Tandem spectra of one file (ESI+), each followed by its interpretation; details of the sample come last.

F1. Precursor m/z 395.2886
58.066, 41 = C3H8N+; 67.055, 92 = C5H7+; 70.065, 999 = C4H8N+; 81.070, 103 = C6H9+; 87.092, 516 = C4H11N2+; 88.076, 157 = C4H10NO+; 95.085, 41 = C7H11+; 109.101, 58 = C8H13+; 123.117, 42 = C9H15+; 147.080, 73 = C10H11O+; 151.075, 55 = C9H11O2+; 163.075, 70 = C10H11O2+; 175.075, 67 = C11H11O2+; 227.179, 50; 245.190, 100 = C17H25O+; 273.184, 54; 330.242, 198 = C21H32NO2+; 331.246, 49; 359.269, 336 = C22H35N2O2+; 360.276, 85; 377.279, 497 = C22H37N2O3+; 378.283, 141; 395.290, 190 = precursor
Result: Ion C22H39N2O4+, likely [M+H]+ of C22H38N2O4; structure open. Retention time: 3.8 min.

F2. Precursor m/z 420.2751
67.054, 77 = C5H7+; 69.070, 65 = C5H9+; 71.086, 70 = C5H11+; 81.070, 127 = C6H9+; 83.086, 50 = C6H11+; 85.101, 57 = C6H13+; 93.070, 58 = C7H9+; 95.086, 131 = C7H11+; 107.085, 56 = C8H11+; 109.101, 101 = C8H13+; 113.096, 51 = C7H13O+; 121.101, 74; 123.055, 999; 124.039, 963; 125.043, 63; 125.096, 42 = C8H13O+; 133.101, 47 = C10H13+; 135.117, 44 = C10H15+; 173.117, 40 = C9H17O3+; 277.214, 50; 420.275, 447 = precursor
Result: Tentative composition C24H38NO5+. This scan alone may not settle the call. Retention time: 3.8 min.

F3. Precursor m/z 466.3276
67.054, 37 = C5H7+; 69.070, 33 = C5H9+; 81.070, 66 = C6H9+; 83.060, 46 = C4H7N2+; 95.060, 126 = C5H7N2+; 95.085, 66 = C7H11+; 98.984, 37; 99.080, 36 = C6H11O+; 107.085, 42 = C8H11+; 110.071, 820 = C5H8N3+; 111.074, 42; 112.087, 76 = C5H10N3+; 156.077, 402 = C6H10N3O2+; 413.304, 94 = C25H39N3O2+•; 420.322, 185 = C24H42N3O3+; 421.325, 57; 466.327, 999 = precursor
Result: Tentative composition C25H44N3O5+. Retention time: 3.8 min.
Ranked candidates for C25H43N3O5 [M+H]+: O=C(O)CCCCCCCCCCCCCCCCCC(=O)NC(Cc1cnc[nH]1)C(=O)O (in silico) 0.10; other 0.90

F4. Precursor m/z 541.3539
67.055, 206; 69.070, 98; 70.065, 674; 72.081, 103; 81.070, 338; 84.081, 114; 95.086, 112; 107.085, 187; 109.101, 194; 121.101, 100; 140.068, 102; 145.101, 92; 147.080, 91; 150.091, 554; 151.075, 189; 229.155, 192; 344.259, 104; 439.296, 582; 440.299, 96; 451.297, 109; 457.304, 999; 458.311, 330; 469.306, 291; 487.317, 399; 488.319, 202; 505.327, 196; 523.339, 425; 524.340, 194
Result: Low-mass fragments fit 145.101 C11H13+, 109.101 C8H13+, 107.085 C8H11+, 95.086 C7H11+, 84.081 C5H10N+, 81.070 C6H9+, 72.081 C4H10N+, 70.065 C4H8N+, 69.070 C5H9+, 67.055 C5H7+. Possible markers: 70.065 (proline immonium). Retention time: 3.8 min.

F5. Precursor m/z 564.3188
67.054, 42 = C5H7+; 81.070, 108 = C6H9+; 83.086, 41 = C6H11+; 84.081, 47; 93.070, 50 = C7H9+; 95.085, 126 = C7H11+; 107.085, 64 = C8H11+; 121.101, 43; 123.117, 46 = C9H15+; 133.101, 48 = C10H13+; 135.116, 49 = C10H15+; 145.102, 41 = C11H13+; 159.117, 125 = C12H15+; 199.149, 42 = C15H19+; 213.164, 47 = C16H21+; 241.193, 51; 255.210, 70 = C19H27+; 395.295, 107; 401.277, 67; 413.306, 999 = C24H45O3S+; 414.308, 257; 430.303, 49; 431.315, 547; 432.318, 183; 443.288, 570 = C23H41NO7+•; 444.290, 182; 445.293, 49
Result: Tentative composition C27H50NO9S+. Retention time: 3.9 min.

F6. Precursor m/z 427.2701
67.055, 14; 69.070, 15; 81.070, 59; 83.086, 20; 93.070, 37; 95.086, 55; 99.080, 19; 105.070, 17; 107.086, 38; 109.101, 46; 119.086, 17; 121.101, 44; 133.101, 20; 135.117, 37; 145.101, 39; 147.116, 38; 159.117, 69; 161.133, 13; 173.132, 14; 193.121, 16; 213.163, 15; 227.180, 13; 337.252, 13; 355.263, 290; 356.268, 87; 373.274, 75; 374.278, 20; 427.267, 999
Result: Ranked ion formulas (unconfirmed): C24H35N4O3+ (97% of fragment height). Low-mass fragments fit 159.117 C12H15+, 147.116 C11H15+, 145.101 C11H13+, 135.117 C10H15+, 133.101 C10H13+, 119.086 C9H11+, 109.101 C8H13+, 107.086 C8H11+, 105.070 C8H9+, 95.086 C7H11+, 93.070 C7H9+, 83.086 C6H11+, 81.070 C6H9+, 69.070 C5H9+. Retention time: 3.9 min.

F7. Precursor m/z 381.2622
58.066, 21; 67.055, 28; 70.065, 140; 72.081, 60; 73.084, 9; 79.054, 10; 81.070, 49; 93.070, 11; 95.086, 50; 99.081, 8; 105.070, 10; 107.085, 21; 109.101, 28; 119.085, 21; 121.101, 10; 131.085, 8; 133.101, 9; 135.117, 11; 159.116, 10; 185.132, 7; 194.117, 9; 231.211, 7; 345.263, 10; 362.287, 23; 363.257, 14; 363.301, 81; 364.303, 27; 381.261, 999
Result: Low-mass fragments fit 159.116 C12H15+, 135.117 C10H15+, 133.101 C10H13+, 131.085 C10H11+, 119.085 C9H11+, 109.101 C8H13+, 107.085 C8H11+, 105.070 C8H9+, 95.086 C7H11+, 93.070 C7H9+, 81.070 C6H9+, 79.054 C6H7+, 72.081 C4H10N+, 70.065 C4H8N+, 67.055 C5H7+, 58.066 C3H8N+. Possible markers: 70.065 (proline immonium). Retention time: 3.9 min.

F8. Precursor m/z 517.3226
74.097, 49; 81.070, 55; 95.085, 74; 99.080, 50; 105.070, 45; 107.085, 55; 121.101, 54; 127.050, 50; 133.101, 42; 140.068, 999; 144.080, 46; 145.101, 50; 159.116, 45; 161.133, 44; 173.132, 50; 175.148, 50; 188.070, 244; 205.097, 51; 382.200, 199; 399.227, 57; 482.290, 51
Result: Low-mass fragments fit 173.132 C13H17+, 145.101 C11H13+, 127.050 C5H7N2O2+, 107.085 C8H11+, 95.085 C7H11+, 81.070 C6H9+. Retention time: 3.9 min.

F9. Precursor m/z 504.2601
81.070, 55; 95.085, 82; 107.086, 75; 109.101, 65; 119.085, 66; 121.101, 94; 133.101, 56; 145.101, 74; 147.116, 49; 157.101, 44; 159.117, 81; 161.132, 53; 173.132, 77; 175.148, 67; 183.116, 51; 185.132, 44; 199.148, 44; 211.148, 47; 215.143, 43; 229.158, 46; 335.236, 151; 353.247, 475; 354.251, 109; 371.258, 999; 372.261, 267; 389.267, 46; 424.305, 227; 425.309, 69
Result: The ion is C24H42NO8S+. Retention time: 3.9 min.

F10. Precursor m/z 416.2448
67.055, 71 = C5H7+; 71.086, 43 = C5H11+; 74.060, 100 = C3H8NO+; 81.070, 135 = C6H9+; 84.081, 43 = C5H10N+; 93.070, 77 = C7H9+; 95.085, 106 = C7H11+; 102.055, 130 = C4H8NO2+; 107.085, 97 = C8H11+; 109.101, 74 = C8H13+; 120.065, 214 = C4H10NO3+; 121.101, 73; 125.096, 100 = C8H13O+; 130.122, 185 = C7H16NO+; 132.011, 286 = C4H6NO2S+; 135.117, 67 = C10H15+; 147.117, 43 = C11H15+; 167.070, 80 = C9H11O3+; 187.079, 200 = C9H15O2S+; 216.105, 110 = C10H18NO2S+; 228.106, 108 = C11H18NO2S+; 229.108, 170 = C11H17O5+; 230.121, 999 = C11H20NO2S+; 231.124, 131; 244.137, 44 = C12H22NO2S+; 335.219, 79; 371.211, 143 = C19H33NO4S+•; 416.247, 152 = precursor
Result: Tentative composition C21H38NO5S+. This scan alone may not settle the call. Retention time: 4.0 min.

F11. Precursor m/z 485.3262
81.070, 541 = C6H9+; 93.070, 352 = C7H9+; 95.085, 999 = C7H11+; 105.070, 427 = C8H9+; 107.085, 660 = C8H11+; 109.101, 645 = C8H13+; 119.085, 719 = C9H11+; 121.101, 779; 131.086, 350 = C10H11+; 133.101, 569 = C10H13+; 135.116, 349 = C10H15+; 145.101, 767 = C11H13+; 147.117, 588 = C11H15+; 149.132, 641 = C11H17+; 157.101, 417 = C12H13+; 159.117, 790 = C12H15+; 161.132, 553 = C12H17+; 171.117, 400 = C13H15+; 173.132, 932 = C13H17+; 174.149, 329; 175.148, 617 = C13H19+; 177.163, 321 = C13H21+; 185.132, 383 = C14H17+; 187.148, 610 = C14H19+; 189.163, 324 = C14H21+; 201.164, 469 = C15H21+; 229.159, 367 = C16H21O+; 467.314, 369 = C30H43O4+
Result: Ion C30H45O5+, likely [M+H]+ of C30H44O5; structure open. Retention time: 4.0 min.

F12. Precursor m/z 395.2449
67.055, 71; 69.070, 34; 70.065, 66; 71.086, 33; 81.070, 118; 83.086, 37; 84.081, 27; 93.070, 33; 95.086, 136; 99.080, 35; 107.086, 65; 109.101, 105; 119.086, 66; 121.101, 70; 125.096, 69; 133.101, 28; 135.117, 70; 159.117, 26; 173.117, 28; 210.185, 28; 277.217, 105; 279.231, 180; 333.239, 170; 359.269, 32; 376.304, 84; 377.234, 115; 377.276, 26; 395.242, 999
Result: Precursor loses H2O to 377.234, HCl to 359.269. Low-mass fragments fit 159.117 C12H15+, 135.117 C10H15+, 133.101 C10H13+, 119.086 C9H11+, 109.101 C8H13+, 107.086 C8H11+, 95.086 C7H11+, 93.070 C7H9+, 84.081 C5H10N+, 83.086 C6H11+, 81.070 C6H9+, 71.086 C5H11+, 70.065 C4H8N+, 69.070 C5H9+, 67.055 C5H7+. Possible markers: 70.065 (proline immonium). Retention time: 4.0 min.

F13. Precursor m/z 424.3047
81.070, 138 = C6H9+; 93.070, 89 = C7H9+; 95.086, 169 = C7H11+; 105.070, 82 = C8H9+; 107.085, 153 = C8H11+; 109.101, 97 = C8H13+; 111.080, 88 = C7H11O+; 119.085, 102 = C9H11+; 121.101, 120; 123.080, 92 = C8H11O+; 133.101, 94 = C10H13+; 145.101, 117 = C11H13+; 159.117, 53 = C12H15+; 173.132, 106 = C13H17+; 175.148, 90 = C13H19+; 185.132, 92 = C14H17+; 211.149, 83 = C16H19+; 245.153, 165; 271.170, 161; 307.241, 50 = C23H31+; 317.226, 93; 335.238, 378 = C24H31O+; 336.240, 110; 353.247, 999 = C24H33O2+; 354.251, 284; 371.258, 739 = C24H35O3+; 372.260, 179; 389.269, 229 = C24H37O4+
Result: [M+NH4]+ of C24H38O5; probably CC(CCC(=O)O)C1CCC2C3C(=O)C(O)C4CC(O)CCC4(C)C3CCC12C or a near isomer. Class: Steroids and steroid derivatives. Retention time: 4.0 min.
Ranked candidates for C24H38O5 [M+NH4]+: CC(CCC(=O)O)C1CCC2C3C(=O)C(O)C4CC(O)CCC4(C)C3CCC12C 0.14; other 0.86

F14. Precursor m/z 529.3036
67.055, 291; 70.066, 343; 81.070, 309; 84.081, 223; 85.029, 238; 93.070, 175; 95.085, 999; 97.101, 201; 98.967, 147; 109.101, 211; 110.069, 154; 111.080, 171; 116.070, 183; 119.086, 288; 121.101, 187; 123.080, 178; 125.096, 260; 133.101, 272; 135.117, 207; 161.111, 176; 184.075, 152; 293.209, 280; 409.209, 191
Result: Low-mass fragments fit 135.117 C10H15+, 133.101 C10H13+, 119.086 C9H11+, 116.070 C5H10NO2+, 109.101 C8H13+, 97.101 C7H13+, 95.085 C7H11+, 93.070 C7H9+, 85.029 C4H5O2+, 84.081 C5H10N+, 81.070 C6H9+, 70.066 C4H8N+, 67.055 C5H7+. Possible markers: 84.081 (lysine or pipecolate immonium), 70.066 (proline immonium). Retention time: 4.0 min.

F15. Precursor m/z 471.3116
81.070, 113 = C6H9+; 93.070, 65 = C7H9+; 95.086, 164 = C7H11+; 105.070, 57 = C8H9+; 107.085, 118 = C8H11+; 109.101, 104 = C8H13+; 119.085, 87 = C9H11+; 121.101, 114; 133.101, 102 = C10H13+; 137.096, 64 = C9H13O+; 140.068, 304; 145.101, 100 = C11H13+; 147.117, 100 = C11H15+; 149.132, 67 = C11H17+; 159.117, 113 = C12H15+; 160.133, 59; 161.132, 70 = C12H17+; 163.148, 126 = C12H19+; 173.133, 96 = C13H17+; 175.148, 118 = C13H19+; 185.133, 67 = C14H17+; 187.148, 138 = C14H19+; 189.163, 61 = C14H21+; 191.143, 65 = C13H19O+; 199.148, 67 = C15H19+; 407.293, 66 = C28H39O2+; 425.304, 53 = C28H41O3+; 431.277, 999 = C26H39O5+
Result: Ion C29H43O5+, likely [M+H]+ of C29H42O5; structure open. Retention time: 4.1 min.

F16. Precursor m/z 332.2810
55.055, 100 = C4H7+; 67.055, 406 = C5H7+; 69.070, 174 = C5H9+; 81.070, 654 = C6H9+; 85.101, 117 = C6H13+; 93.070, 161 = C7H9+; 95.086, 711 = C7H11+; 97.101, 122 = C7H13+; 99.080, 103 = C6H11O+; 107.085, 179 = C8H11+; 109.101, 408 = C8H13+; 113.096, 163 = C7H13O+; 121.101, 256; 123.117, 217 = C9H15+; 131.085, 103 = C10H11+; 133.101, 194 = C10H13+; 135.117, 217 = C10H15+; 137.132, 165 = C10H17+; 139.112, 106 = C9H15O+; 147.117, 140 = C11H15+; 149.060, 718; 149.133, 154 = C11H17+; 161.132, 108 = C12H17+; 173.133, 109 = C13H17+; 209.153, 103; 243.210, 140 = C18H27+; 261.220, 176 = C18H29O+; 279.231, 999 = C18H31O2+
Result: Ion C18H38NO4+, likely [M+NH4]+ of C18H34O4; structure open. Retention time: 4.1 min.

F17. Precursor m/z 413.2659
69.070, 26 = C5H9+; 71.086, 29 = C5H11+; 81.070, 63 = C6H9+; 93.070, 31 = C7H9+; 95.085, 81 = C7H11+; 97.101, 16 = C7H13+; 99.080, 19 = C6H11O+; 105.070, 56 = C8H9+; 107.085, 58 = C8H11+; 109.101, 53 = C8H13+; 118.086, 335; 119.085, 19 = C9H11+; 121.101, 29; 131.085, 20 = C10H11+; 133.101, 27 = C10H13+; 135.117, 27 = C10H15+; 137.096, 17 = C9H13O+; 145.101, 28 = C11H13+; 147.116, 22 = C11H15+; 149.132, 29 = C11H17+; 151.111, 23 = C10H15O+; 159.116, 76 = C12H15+; 161.132, 17 = C12H17+; 173.133, 18 = C13H17+; 185.132, 16 = C14H17+; 355.261, 71; 361.194, 18; 413.265, 999 = precursor
Result: Ion C24H38NaO4+, likely [M+Na]+ of C24H38O4; structure open. This scan alone may not settle the call. Retention time: 4.1 min.
Ranked candidates for C24H38O4 [M+Na]+: 3a,7k-chenodeoxy-cholic-acid, CC(CCC(=O)O)C1CCC2C3C(=O)CC4CC(O)CCC4(C)C3CCC12C 0.11; CC(CCC(=O)O)C1CCC2C3CC(=O)C4CC(O)CCC4(C)C3CCC12C 0.05; other 0.84

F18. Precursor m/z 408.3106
81.070, 51 = C6H9+; 95.086, 43 = C7H11+; 107.085, 48 = C8H11+; 119.085, 44 = C9H11+; 145.101, 52 = C11H13+; 159.117, 65 = C12H15+; 199.148, 51 = C15H19+; 213.164, 86 = C16H21+; 227.179, 42; 241.195, 42; 245.153, 40; 319.241, 43 = C24H31+; 337.252, 52 = C24H33O+; 355.263, 999 = C24H35O2+; 356.267, 286; 373.274, 303 = C24H37O3+; 374.277, 75
Result: [M+NH4]+ of C24H38O4; a weak lead is 7alpha-hydroxy-3-oxo-5beta-cholan-24-oate, CC(CCC(=O)O)C1CCC2C3C(O)CC4CC(=O)CCC4(C)C3CCC12C or something close to it. Class: Steroids and steroid derivatives. Retention time: 4.1 min.
Ranked candidates for C24H38O4 [M+NH4]+: Apocholic acid, CC(CCC(=O)O)C1CCC2=C3CCC4CC(O)CCC4(C)C3CC(O)C21C 0.30; 7alpha-hydroxy-3-oxo-5beta-cholan-24-oate, CC(CCC(=O)O)C1CCC2C3C(O)CC4CC(=O)CCC4(C)C3CCC12C 0.12; other 0.58

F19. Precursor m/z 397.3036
57.070, 105 = C4H9+; 67.055, 37 = C5H7+; 69.070, 62 = C5H9+; 70.065, 453 = C4H8N+; 81.070, 102 = C6H9+; 83.086, 71 = C6H11+; 87.092, 280 = C4H11N2+; 88.076, 66 = C4H10NO+; 93.070, 59 = C7H9+; 95.086, 88 = C7H11+; 102.091, 94 = C5H12NO+; 104.107, 71 = C5H14NO+; 107.086, 38 = C8H11+; 109.101, 77 = C8H13+; 127.112, 106 = C8H15O+; 135.117, 75 = C10H15+; 151.075, 36 = C9H11O2+; 159.117, 62 = C12H15+; 169.122, 34 = C10H17O2+; 279.232, 144 = C18H31O2+; 280.235, 34; 332.259, 166 = C21H34NO2+; 361.203, 81; 361.285, 174 = C22H37N2O2+; 362.276, 33; 379.293, 308; 380.298, 92; 397.305, 999 = precursor
Result: Tentative composition C22H41N2O4+. Retention time: 4.1 min.

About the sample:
Sample origin: Mus musculus
Mass spectrometer: Q Exactive
Material: feces
Method: C18 UHPLC, Q Exactive, positive mode
Strain: C57BL/6N
Project: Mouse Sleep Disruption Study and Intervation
Tags: Sleep Disruption
